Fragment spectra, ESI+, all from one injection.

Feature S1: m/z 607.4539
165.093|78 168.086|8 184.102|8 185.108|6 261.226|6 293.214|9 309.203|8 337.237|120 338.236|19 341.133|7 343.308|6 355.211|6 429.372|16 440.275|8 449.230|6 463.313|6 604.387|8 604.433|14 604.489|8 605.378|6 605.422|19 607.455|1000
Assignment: Best ion formula, uncertain: C34H64NaO7+. Observed at 8.8 min.

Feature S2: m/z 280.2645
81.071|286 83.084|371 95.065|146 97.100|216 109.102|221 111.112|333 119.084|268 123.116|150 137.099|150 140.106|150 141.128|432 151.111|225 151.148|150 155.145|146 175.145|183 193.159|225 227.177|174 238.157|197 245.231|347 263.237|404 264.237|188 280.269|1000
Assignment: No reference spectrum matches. No formula scored well. Losses from the precursor: NH3 to 263.237. By mass alone: 109.102 C8H13+, 81.071 C6H9+. Observed at 8.9 min.

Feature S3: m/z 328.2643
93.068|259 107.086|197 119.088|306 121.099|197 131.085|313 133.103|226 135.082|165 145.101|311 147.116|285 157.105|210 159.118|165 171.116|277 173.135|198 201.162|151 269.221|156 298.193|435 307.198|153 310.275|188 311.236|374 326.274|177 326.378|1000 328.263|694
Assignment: Best ion formula, uncertain: C22H34NO+. Much of the strong signal is not assigned to this ion. Observed at 8.9 min.

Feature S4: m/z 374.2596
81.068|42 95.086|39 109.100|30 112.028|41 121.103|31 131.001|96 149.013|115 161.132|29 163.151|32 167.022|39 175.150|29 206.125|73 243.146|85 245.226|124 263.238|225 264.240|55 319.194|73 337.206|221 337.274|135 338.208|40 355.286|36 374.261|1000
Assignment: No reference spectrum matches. No formula scored well. By mass alone: 95.086 C7H11+. Observed at 9.0 min.

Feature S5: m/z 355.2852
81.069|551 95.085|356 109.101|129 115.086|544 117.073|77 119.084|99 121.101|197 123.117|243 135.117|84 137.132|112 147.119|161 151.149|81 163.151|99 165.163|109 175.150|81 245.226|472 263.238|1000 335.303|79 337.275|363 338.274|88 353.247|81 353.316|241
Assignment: Probably MG 18:2, C21H38O4, as [M+H]+. Observed at 8.9 min.

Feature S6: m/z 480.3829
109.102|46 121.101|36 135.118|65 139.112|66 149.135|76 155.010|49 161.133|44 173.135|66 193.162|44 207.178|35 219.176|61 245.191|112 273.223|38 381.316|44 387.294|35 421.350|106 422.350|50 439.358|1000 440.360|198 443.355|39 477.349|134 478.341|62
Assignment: Best ion formula, uncertain: C32H50NO2+. Another ion of the same compound would help confirm this. Observed at 8.8 min.

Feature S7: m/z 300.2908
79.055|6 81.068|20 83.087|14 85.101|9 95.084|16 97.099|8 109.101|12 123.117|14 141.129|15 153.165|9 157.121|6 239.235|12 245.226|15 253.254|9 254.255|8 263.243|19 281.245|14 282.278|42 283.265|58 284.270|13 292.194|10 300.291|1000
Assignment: Tentatively Palmitoylethanolamide, CCCCCCCCCCCCCCCC(=O)NCCO or a related isomer (C18H37NO2, [M+H]+). Observed at 8.9 min.
Possible structures for C18H37NO2 [M+H]+ (probability): 0.29 Palmitoylethanolamide, CCCCCCCCCCCCCCCC(=O)NCCO; 0.71 other

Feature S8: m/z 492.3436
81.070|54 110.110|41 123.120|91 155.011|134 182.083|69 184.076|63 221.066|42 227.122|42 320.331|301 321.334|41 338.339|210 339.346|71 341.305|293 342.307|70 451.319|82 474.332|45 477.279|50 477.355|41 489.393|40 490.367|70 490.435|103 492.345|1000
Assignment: Best ion formula, uncertain: C25H51NO6P+. This scan alone may not settle the call. Observed at 8.8 min.

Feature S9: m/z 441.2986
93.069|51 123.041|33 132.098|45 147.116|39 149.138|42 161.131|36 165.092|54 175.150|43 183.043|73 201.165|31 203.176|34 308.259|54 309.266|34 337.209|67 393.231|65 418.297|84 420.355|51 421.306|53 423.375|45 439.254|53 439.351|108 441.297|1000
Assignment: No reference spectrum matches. No formula scored well. Observed at 9.1 min.

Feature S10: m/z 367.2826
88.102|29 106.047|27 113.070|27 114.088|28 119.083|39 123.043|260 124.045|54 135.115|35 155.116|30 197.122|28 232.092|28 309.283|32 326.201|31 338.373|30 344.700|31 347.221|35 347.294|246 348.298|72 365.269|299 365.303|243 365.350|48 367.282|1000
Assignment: Best ion formula, uncertain: C20H40NaO4+. Observed at 8.8 min.

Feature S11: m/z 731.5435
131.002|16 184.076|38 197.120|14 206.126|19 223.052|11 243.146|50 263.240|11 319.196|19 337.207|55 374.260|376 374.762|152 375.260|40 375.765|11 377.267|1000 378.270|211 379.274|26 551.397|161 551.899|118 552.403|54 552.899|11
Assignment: Best ion formula, uncertain: C42H76NaO8+. This scan alone may not settle the call. Observed at 9.0 min.

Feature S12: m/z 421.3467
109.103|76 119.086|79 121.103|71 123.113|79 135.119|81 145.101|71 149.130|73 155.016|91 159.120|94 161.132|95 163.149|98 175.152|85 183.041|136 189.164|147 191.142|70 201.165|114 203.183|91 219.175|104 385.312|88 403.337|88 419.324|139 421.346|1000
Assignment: Ion formula C30H45O+; adduct and structure open. This scan alone may not settle the call. Observed at 8.8 min.

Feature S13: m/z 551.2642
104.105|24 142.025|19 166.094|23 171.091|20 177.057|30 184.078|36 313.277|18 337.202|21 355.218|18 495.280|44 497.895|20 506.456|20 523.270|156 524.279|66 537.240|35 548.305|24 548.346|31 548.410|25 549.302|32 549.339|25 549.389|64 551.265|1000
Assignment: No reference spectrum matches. No formula scored well. Losses from the precursor: CO to 523.270. Observed at 8.9 min.

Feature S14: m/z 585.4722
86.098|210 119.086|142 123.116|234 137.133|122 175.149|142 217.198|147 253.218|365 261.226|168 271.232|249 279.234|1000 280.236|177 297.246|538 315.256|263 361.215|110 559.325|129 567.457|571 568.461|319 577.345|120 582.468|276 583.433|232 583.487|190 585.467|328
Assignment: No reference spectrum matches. No formula scored well. By mass alone: 137.133 C10H17+, 119.086 C9H11+, 86.098 C5H12N+. Commonly read as 86.098 (leucine or isoleucine immonium), though other structures fit. Observed at 8.8 min.

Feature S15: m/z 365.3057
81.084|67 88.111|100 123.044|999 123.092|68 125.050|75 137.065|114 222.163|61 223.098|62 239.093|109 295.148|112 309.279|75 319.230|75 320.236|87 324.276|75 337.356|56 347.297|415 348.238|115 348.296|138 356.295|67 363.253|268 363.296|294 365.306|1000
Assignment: Best ion formula, uncertain: C23H41O3+. Observed at 8.8 min.
Possible structures for C23H40O3 [M+H]+ (probability): 0.05 Hansfordiol A, CC(O)CCCCCCCCCCCCCCCc1cc(O)cc(O)c1; 0.04 5-[(2R)-2-hydroxyheptadecyl]benzene-1,3-diol, CCCCCCCCCCCCCCCC(O)Cc1cc(O)cc(O)c1; 0.03 Isomahubannolide-23, C=C1OC(=O)C(=CCCCCCCCCCCCCCCCCC)C1O; 0.88 other

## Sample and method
Source: Mus musculus
Instrument: maXis
Preparation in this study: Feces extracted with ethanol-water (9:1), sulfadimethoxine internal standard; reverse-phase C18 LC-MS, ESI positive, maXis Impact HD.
Antibiotics: none
Health: NASH, CD8KO
Time: 6 months
Strain: C57Bl/6
Extract: ethanol-water (9:1)
Genotype: Cd8a knockout
Method: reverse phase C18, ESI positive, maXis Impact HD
Material: feces
Treatment: normal chow diet
Project: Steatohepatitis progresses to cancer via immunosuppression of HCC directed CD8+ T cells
